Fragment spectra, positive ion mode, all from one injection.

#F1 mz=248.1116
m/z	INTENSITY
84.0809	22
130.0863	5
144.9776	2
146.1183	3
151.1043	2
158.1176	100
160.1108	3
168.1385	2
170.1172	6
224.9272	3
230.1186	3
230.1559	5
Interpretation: Best ion formula, uncertain: C7H10N11+. Another ion of the same compound would help confirm this. Some main peaks are unassigned, so the spectrum may be mixed. Observed at 0.9 min.

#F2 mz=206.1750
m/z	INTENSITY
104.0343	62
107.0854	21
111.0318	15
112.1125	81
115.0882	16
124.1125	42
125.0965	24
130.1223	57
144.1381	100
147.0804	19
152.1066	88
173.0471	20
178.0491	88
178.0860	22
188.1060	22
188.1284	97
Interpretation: Best ion formula, uncertain: C10H24NO3+. Observed at 0.9 min.

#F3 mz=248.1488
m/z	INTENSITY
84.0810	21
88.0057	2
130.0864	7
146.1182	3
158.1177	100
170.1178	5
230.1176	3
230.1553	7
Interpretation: Best ion formula, uncertain: C11H22NO5+. A better scan would help confirm this. Observed at 0.9 min.
Peak formulas, by exact mass: 84.0810: C5H10N+; 130.0864: C6H12NO2+; 158.1177: C8H16NO2+ loss of C3H6O3; 170.1178: C9H16NO2+ loss of C2H6O3

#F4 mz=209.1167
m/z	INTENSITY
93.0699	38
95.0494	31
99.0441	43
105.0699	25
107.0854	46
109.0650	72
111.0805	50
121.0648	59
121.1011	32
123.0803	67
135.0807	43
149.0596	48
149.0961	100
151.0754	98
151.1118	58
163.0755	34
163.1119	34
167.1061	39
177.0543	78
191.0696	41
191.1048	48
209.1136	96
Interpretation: Losses from the precursor: C2H2O to 167.1061, CH2O2 to 163.1119, C2H6O to 163.0755, C2H4O2 to 149.0961. Low-mass fragments fit 163.1119 C11H15O+, 151.1118 C10H15O+, 149.0961 C10H13O+, 123.0803 C8H11O+, 121.0648 C8H9O+, 111.0805 C7H11O+, 109.0650 C7H9O+, 107.0854 C8H11+, 105.0699 C8H9+, 99.0441 C5H7O2+, 95.0494 C6H7O+, 93.0699 C7H9+. Observed at 1.0 min.

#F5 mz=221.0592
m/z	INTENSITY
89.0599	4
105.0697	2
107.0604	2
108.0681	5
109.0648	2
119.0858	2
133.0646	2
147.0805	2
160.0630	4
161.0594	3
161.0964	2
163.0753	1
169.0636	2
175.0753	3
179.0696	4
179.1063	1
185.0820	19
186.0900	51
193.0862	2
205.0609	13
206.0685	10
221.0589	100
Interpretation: Likely formula C10H9ClN4 ([M+H]+, ion C10H10ClN4+). A better scan would help confirm this. Observed at 1.0 min.
Chance of each structure for C10H9ClN4 [M+H]+: 4-N-(6-chloropyridazin-3-yl)benzene-1,4-diamine, Nc1ccc(Nc2ccc(Cl)nn2)cc1 (26%); 4-N-(5-chloropyrimidin-2-yl)benzene-1,4-diamine, Nc1ccc(Nc2ncc(Cl)cn2)cc1 (4%); Nc1ccc(Nc2nccc(Cl)n2)cc1 (in silico) (3%); none of these (67%)
Peak formulas, by exact mass: 185.0820: C10H9N4+ loss of HCl; 186.0900: C10H10N4+•; 221.0589: C10H10ClN4+ (precursor)

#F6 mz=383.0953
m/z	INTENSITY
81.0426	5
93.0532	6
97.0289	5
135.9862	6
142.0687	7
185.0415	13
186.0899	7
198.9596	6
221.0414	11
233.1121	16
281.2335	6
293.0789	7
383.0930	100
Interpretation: The ion is C15H20NaO10+. A better scan would help confirm this. Observed at 1.0 min.

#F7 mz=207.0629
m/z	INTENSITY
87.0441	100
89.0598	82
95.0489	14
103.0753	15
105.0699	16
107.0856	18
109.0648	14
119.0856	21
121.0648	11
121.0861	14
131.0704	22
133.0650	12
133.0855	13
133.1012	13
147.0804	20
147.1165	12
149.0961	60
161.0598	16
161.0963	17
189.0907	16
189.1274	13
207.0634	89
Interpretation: Best ion formula, uncertain: C9H12NaO4+. Another ion of the same compound would help confirm this. Observed at 1.0 min.
Peak formulas, by exact mass: 87.0441: C4H7O2+; 89.0598: C4H9O2+; 95.0489: C6H7O+; 103.0753: C5H11O2+; 105.0699: C8H9+; 109.0648: C7H9O+ loss of C2H3NaO3; 121.0648: C8H9O+ loss of CH3NaO3; 131.0704: C6H11O3+ loss of C3HNaO; 133.0650: C9H9O+ loss of H3NaO3; 207.0634: C9H12NaO4+ (precursor)

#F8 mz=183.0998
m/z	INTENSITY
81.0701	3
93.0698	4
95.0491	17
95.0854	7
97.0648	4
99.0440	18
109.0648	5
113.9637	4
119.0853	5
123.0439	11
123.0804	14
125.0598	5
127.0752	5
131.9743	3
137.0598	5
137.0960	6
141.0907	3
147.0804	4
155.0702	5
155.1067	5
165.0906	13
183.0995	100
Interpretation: Low-mass fragments fit 155.1067 C9H15O2+, 155.0702 C8H11O3+, 137.0960 C9H13O+, 127.0752 C7H11O2+, 125.0598 C7H9O2+, 123.0804 C8H11O+, 123.0439 C7H7O2+, 119.0853 C9H11+, 109.0648 C7H9O+, 99.0440 C5H7O2+, 97.0648 C6H9O+, 95.0854 C7H11+, 95.0491 C6H7O+, 93.0698 C7H9+, 81.0701 C6H9+. Observed at 1.0 min.

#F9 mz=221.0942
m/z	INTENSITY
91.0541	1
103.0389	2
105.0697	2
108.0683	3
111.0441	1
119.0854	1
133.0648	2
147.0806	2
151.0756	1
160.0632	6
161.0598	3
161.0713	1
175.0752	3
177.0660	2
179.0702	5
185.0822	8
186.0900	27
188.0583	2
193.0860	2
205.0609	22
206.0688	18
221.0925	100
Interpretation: Low-mass fragments fit 105.0697 C8H9+, 103.0389 C4H7O3+, 91.0541 C7H7+. Observed at 1.0 min.

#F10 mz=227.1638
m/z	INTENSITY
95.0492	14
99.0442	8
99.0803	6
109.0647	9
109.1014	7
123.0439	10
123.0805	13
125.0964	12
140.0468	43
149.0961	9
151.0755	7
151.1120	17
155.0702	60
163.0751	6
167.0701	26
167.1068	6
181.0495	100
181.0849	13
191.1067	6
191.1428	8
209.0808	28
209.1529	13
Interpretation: Likely formula C13H22O3 ([M+H]+, ion C13H23O3+). Observed at 1.1 min.

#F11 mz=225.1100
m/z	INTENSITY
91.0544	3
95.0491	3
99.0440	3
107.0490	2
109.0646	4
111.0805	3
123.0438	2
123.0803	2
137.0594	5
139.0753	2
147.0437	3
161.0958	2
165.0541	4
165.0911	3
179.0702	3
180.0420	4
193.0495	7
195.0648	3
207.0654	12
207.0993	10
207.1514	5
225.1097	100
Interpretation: Best ion formula, uncertain: C10H18NaO4+. A better scan would help confirm this. Observed at 1.1 min.
Peak formulas, by exact mass: 91.0544: C7H7+; 95.0491: C6H7O+; 99.0440: C5H7O2+; 107.0490: C7H7O+; 109.0646: C7H9O+; 111.0805: C7H11O+; 123.0438: C7H7O2+; 123.0803: C8H11O+; 137.0594: C8H9O2+ loss of C2H9NaO2; 139.0753: C8H11O2+ loss of C2H7NaO2; 165.0911: C10H13O2+ loss of H5NaO2; 207.0993: C10H16NaO3+ loss of H2O; 225.1097: C10H18NaO4+ (precursor)

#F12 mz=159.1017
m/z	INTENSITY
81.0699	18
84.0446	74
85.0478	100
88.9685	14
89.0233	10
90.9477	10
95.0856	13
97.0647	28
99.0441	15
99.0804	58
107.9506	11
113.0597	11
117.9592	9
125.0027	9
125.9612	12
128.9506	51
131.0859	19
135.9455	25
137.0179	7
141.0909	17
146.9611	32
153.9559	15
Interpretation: Likely formula C8H14O3 ([M+H]+, ion C8H15O3+). Some main peaks are unassigned, so the spectrum may be mixed. Observed at 1.1 min.

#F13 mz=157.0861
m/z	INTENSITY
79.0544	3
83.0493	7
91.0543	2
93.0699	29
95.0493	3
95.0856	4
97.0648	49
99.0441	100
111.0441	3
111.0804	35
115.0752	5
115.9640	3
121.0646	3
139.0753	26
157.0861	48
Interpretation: The ion is C8H13O3+. A better scan would help confirm this. Observed at 1.1 min.
Peak formulas, by exact mass: 83.0493: C5H7O+ loss of C3H6O2; 93.0699: C7H9+ loss of CH2O2 + H2O; 97.0648: C6H9O+ loss of C2H4O2; 99.0441: C5H7O2+ loss of C3H6O; 111.0804: C7H11O+ loss of CH2O2; 115.0752: C6H11O2+ loss of C2H2O; 139.0753: C8H11O2+ loss of H2O; 157.0861: C8H13O3+ (precursor)

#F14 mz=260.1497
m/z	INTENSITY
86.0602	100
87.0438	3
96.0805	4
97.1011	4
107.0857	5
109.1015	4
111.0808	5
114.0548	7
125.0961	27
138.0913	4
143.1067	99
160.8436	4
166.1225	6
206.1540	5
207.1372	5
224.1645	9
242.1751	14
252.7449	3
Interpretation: Best ion formula, uncertain: C12H22NO5+. Observed at 1.1 min.
Peak formulas, by exact mass: 86.0602: C4H8NO+; 107.0857: C8H11+; 109.1015: C8H13+; 111.0808: C7H11O+; 114.0548: C5H8NO2+; 138.0913: C8H12NO+; 143.1067: C8H15O2+; 166.1225: C10H16NO+ loss of C2H6O4

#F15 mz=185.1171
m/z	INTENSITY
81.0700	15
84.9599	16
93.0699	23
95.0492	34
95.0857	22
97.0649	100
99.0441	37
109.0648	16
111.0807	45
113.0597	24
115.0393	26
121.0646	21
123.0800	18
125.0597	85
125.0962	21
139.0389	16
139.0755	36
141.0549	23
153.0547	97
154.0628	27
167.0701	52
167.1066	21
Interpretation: Likely formula C10H16O3 ([M+H]+, ion C10H17O3+). Observed at 1.1 min.
Peak formulas, by exact mass: 81.0700: C6H9+; 93.0699: C7H9+ loss of C3H8O3; 95.0492: C6H7O+ loss of C4H10O2; 95.0857: C7H11+ loss of C3H6O3; 97.0649: C6H9O+ loss of C4H8O2; 99.0441: C5H7O2+ loss of C5H10O; 109.0648: C7H9O+ loss of C3H8O2; 111.0807: C7H11O+ loss of C3H6O2; 113.0597: C6H9O2+ loss of C4H8O; 115.0393: C5H7O3+ loss of C5H10; 121.0646: C8H9O+ loss of C2H8O2; 123.0800: C8H11O+ loss of C2H6O2; 125.0597: C7H9O2+ loss of C3H8O; 139.0755: C8H11O2+ loss of C2H6O; 141.0549: C7H9O3+ loss of C3H8; 167.1066: C10H15O2+ loss of H2O

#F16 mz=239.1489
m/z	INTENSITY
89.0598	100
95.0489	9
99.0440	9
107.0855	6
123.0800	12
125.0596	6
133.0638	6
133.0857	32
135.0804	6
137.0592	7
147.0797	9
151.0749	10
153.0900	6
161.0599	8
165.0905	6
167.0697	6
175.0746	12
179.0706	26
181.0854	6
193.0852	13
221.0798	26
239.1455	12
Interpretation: [M+H]+ of C10H22O6; a weak lead is pentaethylene glycol, OCCOCCOCCOCCOCCO or something close to it. Observed at 1.1 min.
Chance of each structure for C10H22O6 [M+H]+: pentaethylene glycol, OCCOCCOCCOCCOCCO (50%); none of these (50%)
Peak formulas, by exact mass: 89.0598: C4H9O2+; 95.0489: C6H7O+; 99.0440: C5H7O2+; 107.0855: C8H11+; 123.0800: C8H11O+; 125.0596: C7H9O2+; 133.0857: C6H13O3+; 137.0592: C8H9O2+; 151.0749: C9H11O2+ loss of CH12O4

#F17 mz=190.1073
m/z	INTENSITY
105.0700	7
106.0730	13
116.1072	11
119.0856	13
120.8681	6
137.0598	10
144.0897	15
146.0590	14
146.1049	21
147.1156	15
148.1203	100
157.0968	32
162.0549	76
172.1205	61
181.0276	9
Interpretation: Best ion formula, uncertain: C8H16NO4+. A better scan would help confirm this. Some main peaks are unassigned, so the spectrum may be mixed. Observed at 1.1 min.

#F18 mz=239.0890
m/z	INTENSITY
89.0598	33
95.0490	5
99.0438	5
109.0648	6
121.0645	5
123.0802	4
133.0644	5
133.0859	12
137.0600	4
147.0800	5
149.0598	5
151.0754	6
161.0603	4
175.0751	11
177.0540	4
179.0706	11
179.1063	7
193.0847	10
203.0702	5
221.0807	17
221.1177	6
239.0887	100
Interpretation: Likely formula C10H16O5 ([M+Na]+, ion C10H16NaO5+). Observed at 1.2 min.
Peak formulas, by exact mass: 89.0598: C4H9O2+; 95.0490: C6H7O+; 99.0438: C5H7O2+; 109.0648: C7H9O+; 121.0645: C8H9O+; 123.0802: C8H11O+; 133.0644: C9H9O+; 133.0859: C6H13O3+; 137.0600: C8H9O2+; 147.0800: C10H11O+ loss of H5NaO4; 149.0598: C9H9O2+ loss of CH7NaO3; 151.0754: C9H11O2+ loss of CH5NaO3; 161.0603: C10H9O2+ loss of H7NaO3; 179.0706: C10H11O3+ loss of H5NaO2; 239.0887: C10H16NaO5+ (precursor)

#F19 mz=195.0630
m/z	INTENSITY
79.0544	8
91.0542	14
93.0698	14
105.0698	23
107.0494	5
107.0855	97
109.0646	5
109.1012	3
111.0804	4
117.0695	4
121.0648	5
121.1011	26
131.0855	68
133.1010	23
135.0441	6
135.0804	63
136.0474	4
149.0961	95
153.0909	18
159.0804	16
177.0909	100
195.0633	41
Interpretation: Best ion formula, uncertain: C8H12NaO4+. Observed at 1.2 min.

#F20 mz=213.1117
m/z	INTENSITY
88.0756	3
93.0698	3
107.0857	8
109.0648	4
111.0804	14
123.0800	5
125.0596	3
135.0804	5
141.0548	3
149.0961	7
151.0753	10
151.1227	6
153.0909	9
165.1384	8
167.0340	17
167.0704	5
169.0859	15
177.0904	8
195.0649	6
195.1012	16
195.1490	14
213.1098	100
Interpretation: Losses from the precursor: H2O to 195.1012, 2 H2O to 177.0904, C2H4O2 to 153.0909, CH2O2 + H2O to 149.0961. Low-mass fragments fit 149.0961 C10H13O+, 141.0548 C7H9O3+, 125.0596 C7H9O2+, 111.0804 C7H11O+, 109.0648 C7H9O+, 107.0857 C8H11+, 93.0698 C7H9+, 88.0756 C4H10NO+. Observed at 1.2 min.

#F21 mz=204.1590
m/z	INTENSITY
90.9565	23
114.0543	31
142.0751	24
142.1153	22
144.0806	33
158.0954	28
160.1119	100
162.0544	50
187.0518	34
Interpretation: Best ion formula, uncertain: C10H22NO3+. A better scan would help confirm this. Observed at 1.3 min.

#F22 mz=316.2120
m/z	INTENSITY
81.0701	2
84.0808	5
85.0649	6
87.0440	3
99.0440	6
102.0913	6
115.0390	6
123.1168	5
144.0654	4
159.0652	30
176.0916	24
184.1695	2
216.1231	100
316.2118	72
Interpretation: Tentatively COC(=O)CCC(=O)OCCN1C(C)(C)CC(O)CC1(C)C (C16H29NO5, [M+H]+). Observed at 1.3 min.
Chance of each structure for C16H29NO5 [M+H]+: COC(=O)CCC(=O)OCCN1C(C)(C)CC(O)CC1(C)C (66%); C=C(CC(=O)OC)OOCCN1C(C)(C)CC(O)CC1(C)C (6%); COC(=O)CCC(=O)OCCN1C(C)(C)CCC(O)C1(C)C (3%); none of these (25%)
Peak formulas, by exact mass: 84.0808: C5H10N+; 85.0649: C5H9O+; 99.0440: C5H7O2+; 102.0913: C5H12NO+; 115.0390: C5H7O3+; 123.1168: C9H15+; 144.0654: C6H10NO3+; 159.0652: C7H11O4+; 176.0916: C7H14NO4+; 216.1231: C10H18NO4+; 316.2118: C16H30NO5+ (precursor)

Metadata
Source given for the study: Homo sapiens
Instrument: Q Exactive
Preparation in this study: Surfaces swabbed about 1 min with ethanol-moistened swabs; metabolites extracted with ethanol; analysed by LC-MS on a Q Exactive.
Material: surface swab
Setting: house
Extract: ethanol
Study: Homechem LCMS data
